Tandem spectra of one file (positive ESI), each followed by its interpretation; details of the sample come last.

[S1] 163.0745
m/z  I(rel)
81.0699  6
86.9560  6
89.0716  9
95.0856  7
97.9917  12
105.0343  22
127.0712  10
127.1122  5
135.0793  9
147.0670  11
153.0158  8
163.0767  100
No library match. No confident formula. Mass differences fit CO to 135.0793. Low-mass fragments fit 95.0856 C7H11+, 81.0699 C6H9+. It comes off at 74 s.

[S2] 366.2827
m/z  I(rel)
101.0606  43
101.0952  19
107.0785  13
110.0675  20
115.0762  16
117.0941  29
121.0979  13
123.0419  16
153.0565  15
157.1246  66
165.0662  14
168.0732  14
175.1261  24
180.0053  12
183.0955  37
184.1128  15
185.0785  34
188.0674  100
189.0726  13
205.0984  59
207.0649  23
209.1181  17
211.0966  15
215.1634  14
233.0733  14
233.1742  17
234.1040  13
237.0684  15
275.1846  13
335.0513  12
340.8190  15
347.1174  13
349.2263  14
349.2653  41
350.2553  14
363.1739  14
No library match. No confident formula. Low-mass fragments fit 115.0762 C6H11O2+, 101.0606 C5H9O2+. It comes off at 75 s.

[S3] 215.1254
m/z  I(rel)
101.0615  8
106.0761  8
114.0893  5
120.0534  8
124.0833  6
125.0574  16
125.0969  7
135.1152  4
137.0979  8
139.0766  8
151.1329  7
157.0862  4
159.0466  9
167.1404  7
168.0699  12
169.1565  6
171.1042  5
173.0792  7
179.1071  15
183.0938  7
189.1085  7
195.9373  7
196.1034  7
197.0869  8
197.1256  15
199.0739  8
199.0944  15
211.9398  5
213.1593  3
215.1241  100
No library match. No confident formula. Mass differences fit C3H6 to 173.0792. Low-mass fragments fit 157.0862 C8H13O3+. It comes off at 80 s.

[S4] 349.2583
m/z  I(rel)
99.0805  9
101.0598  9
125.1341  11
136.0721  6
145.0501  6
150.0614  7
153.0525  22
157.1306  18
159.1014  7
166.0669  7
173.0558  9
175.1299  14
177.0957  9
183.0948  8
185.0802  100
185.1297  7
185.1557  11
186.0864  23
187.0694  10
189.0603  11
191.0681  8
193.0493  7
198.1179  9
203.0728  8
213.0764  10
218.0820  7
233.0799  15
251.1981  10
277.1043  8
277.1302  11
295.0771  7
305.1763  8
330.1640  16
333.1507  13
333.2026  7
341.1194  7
Tentative composition C18H37O6+. The call may need more than this one scan. Much of the strong signal is not assigned to this ion. It comes off at 89 s.

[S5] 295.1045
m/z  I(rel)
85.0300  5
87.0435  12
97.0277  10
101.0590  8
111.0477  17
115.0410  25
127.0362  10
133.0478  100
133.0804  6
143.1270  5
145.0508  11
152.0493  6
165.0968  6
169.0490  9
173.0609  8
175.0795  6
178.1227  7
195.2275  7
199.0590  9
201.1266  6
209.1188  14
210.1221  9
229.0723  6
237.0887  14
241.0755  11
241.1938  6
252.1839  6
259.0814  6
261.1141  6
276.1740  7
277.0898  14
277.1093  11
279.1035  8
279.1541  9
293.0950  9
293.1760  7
Tentative composition C11H19O9+. A better scan would help confirm this. Much of the strong signal is not assigned to this ion. It comes off at 160 s.

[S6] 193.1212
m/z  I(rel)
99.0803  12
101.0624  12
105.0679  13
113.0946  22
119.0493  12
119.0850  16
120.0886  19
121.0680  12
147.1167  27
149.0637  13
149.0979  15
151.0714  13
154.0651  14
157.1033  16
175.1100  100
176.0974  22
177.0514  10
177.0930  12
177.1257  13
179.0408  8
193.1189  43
Tentative composition C12H17O2+. Confidence 0.84. It comes off at 165 s.
Assigned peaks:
- 99.0803: C6H11O+ (loss of C6H6O)
- 113.0946: C7H13O+ (loss of C5H4O)
- 119.0493: C8H7O+ (loss of C4H10O)
- 119.0850: C9H11+ (loss of C3H6O2)
- 147.1167: C11H15+ (loss of CH2O2)
- 175.1100: C12H15O+ (loss of H2O)
Ranked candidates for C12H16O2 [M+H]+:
- Senkyunolide A, CCCCC1OC(=O)C2=C1CCC=C2 (0.35)
- something else (0.65)

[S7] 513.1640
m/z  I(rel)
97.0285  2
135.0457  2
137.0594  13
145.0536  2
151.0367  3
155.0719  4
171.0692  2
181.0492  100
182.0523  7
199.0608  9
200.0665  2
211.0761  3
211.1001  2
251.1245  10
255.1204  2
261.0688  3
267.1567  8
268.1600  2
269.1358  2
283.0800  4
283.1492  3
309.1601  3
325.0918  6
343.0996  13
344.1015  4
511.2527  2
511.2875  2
Ion C23H29O13+, likely [M+H]+ of C23H28O13; structure open. Confidence 0.89. It comes off at 177 s.
Assigned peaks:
- 137.0594: C8H9O2+
- 181.0492: C9H9O4+
- 199.0608: C9H11O5+
- 267.1567: C15H23O4+
- 283.0800: C13H15O7+
- 325.0918: C15H17O8+
- 343.0996: C15H19O9+

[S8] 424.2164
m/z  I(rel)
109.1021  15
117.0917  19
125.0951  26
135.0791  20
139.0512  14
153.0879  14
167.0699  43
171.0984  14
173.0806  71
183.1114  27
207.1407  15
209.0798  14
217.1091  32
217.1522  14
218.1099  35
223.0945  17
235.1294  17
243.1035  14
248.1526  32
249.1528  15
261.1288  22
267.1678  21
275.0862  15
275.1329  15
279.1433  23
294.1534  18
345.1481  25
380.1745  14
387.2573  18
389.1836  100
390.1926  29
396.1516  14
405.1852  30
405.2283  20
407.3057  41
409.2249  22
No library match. No confident formula. Low-mass fragments fit 117.0917 C6H13O2+, 109.1021 C8H13+. It comes off at 211 s.

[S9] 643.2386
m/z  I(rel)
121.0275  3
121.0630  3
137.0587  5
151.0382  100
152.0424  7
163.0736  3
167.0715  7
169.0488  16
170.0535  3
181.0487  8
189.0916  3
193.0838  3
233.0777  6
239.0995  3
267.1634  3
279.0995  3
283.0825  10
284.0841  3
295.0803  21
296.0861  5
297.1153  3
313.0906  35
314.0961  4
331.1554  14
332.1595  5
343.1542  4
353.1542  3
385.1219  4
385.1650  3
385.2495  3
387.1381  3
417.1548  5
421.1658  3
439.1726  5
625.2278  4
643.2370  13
Tentative composition C33H39O13+. Class: Tannins. Confidence 0.70. It comes off at 222 s.
Assigned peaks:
- 137.0587: C8H9O2+
- 151.0382: C8H7O3+
- 169.0488: C8H9O4+
- 181.0487: C9H9O4+
- 283.0825: C13H15O7+
- 295.0803: C14H15O7+
- 313.0906: C14H17O8+
- 331.1554: C19H23O5+
- 417.1548: C22H25O8+
- 439.1726: C25H27O7+
- 643.2370: precursor

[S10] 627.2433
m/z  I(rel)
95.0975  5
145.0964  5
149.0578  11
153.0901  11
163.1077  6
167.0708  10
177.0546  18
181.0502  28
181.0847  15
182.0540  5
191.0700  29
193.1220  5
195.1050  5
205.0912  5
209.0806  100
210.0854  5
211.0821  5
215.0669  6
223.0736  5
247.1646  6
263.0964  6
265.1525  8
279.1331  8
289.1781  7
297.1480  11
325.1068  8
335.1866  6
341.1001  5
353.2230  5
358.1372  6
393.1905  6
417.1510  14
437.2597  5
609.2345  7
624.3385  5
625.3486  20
Tentative composition C33H39O12+. Confidence 0.58. It comes off at 240 s.
Assigned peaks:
- 153.0901: C9H13O2+
- 167.0708: C9H11O3+
- 177.0546: C10H9O3+
- 181.0502: C9H9O4+
- 181.0847: C10H13O3+
- 191.0700: C11H11O3+
- 193.1220: C12H17O2+
- 209.0806: C11H13O4+
- 211.0821: C7H15O7+
- 223.0736: C15H11O2+
- 289.1781: C18H25O3+
- 297.1480: C19H21O3+
- 325.1068: C19H17O5+
- 335.1866: C19H27O5+
- 341.1001: C19H17O6+
- 353.2230: C27H29+
- 393.1905: C21H29O7+
- 417.1510: C22H25O8+
- 609.2345: C33H37O11+ (loss of H2O)

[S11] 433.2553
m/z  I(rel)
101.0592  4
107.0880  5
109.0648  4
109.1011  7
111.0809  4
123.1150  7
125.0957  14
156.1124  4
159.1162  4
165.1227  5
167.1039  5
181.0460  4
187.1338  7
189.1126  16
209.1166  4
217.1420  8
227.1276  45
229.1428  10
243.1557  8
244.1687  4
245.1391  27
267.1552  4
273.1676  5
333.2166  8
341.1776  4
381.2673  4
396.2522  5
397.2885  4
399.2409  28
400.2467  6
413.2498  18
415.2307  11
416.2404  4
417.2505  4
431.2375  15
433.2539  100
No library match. No confident formula. Mass differences fit HF to 413.2498. Low-mass fragments fit 159.1162 C12H15+, 111.0809 C7H11O+, 109.1011 C8H13+. It comes off at 296 s.

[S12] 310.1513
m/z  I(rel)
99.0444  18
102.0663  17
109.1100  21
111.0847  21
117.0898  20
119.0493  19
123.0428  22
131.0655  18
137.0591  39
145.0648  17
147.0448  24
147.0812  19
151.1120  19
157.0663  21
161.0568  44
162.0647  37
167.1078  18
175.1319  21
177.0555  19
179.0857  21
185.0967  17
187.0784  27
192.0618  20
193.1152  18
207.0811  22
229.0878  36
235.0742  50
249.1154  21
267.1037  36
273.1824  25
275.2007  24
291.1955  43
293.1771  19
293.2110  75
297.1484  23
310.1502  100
Tentative composition C13H20N5O4+. The call may need more than this one scan. It comes off at 301 s.

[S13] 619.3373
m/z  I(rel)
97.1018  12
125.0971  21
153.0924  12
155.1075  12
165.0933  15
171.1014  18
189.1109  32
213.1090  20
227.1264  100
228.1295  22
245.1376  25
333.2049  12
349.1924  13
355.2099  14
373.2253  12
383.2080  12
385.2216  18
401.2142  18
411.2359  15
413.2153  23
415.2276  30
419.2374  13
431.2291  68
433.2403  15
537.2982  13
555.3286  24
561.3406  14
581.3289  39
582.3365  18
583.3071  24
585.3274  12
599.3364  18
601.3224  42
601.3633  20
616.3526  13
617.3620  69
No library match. No confident formula. Mass differences fit H2O to 601.3224. Low-mass fragments fit 155.1075 C9H15O2+, 97.1018 C7H13+. It comes off at 304 s.

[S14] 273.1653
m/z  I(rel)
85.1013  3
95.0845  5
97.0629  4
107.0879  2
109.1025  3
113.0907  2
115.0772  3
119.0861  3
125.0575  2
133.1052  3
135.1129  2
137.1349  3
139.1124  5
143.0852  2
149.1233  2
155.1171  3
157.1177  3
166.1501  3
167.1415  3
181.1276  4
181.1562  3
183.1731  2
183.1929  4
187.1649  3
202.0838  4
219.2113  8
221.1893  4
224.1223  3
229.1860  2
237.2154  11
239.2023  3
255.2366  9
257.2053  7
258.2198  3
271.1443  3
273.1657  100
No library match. No confident formula. Mass differences fit C3H2O3 to 187.1649. Low-mass fragments fit 143.0852 C11H11+, 139.1124 C9H15O+, 85.1013 C6H13+. It comes off at 355 s.

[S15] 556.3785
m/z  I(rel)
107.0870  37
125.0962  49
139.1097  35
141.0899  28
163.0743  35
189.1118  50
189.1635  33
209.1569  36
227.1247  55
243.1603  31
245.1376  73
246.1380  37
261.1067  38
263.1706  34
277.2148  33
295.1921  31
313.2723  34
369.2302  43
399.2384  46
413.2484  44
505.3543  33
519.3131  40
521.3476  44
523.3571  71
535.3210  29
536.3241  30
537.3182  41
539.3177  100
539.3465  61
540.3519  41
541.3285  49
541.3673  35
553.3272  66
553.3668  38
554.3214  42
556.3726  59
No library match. No confident formula. It comes off at 364 s.

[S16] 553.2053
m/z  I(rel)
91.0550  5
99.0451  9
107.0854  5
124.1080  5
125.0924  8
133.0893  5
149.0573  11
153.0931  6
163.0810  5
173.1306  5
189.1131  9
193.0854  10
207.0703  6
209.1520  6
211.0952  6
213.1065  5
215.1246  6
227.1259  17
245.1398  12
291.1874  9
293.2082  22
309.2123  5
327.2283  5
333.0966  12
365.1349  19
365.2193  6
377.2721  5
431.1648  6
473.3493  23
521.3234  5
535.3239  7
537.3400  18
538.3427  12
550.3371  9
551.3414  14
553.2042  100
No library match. No confident formula. Low-mass fragments fit 107.0854 C8H11+, 91.0550 C7H7+. It comes off at 383 s.

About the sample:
Organism listed for the study: Homo sapiens
Mass spectrometer: maXis
Preparation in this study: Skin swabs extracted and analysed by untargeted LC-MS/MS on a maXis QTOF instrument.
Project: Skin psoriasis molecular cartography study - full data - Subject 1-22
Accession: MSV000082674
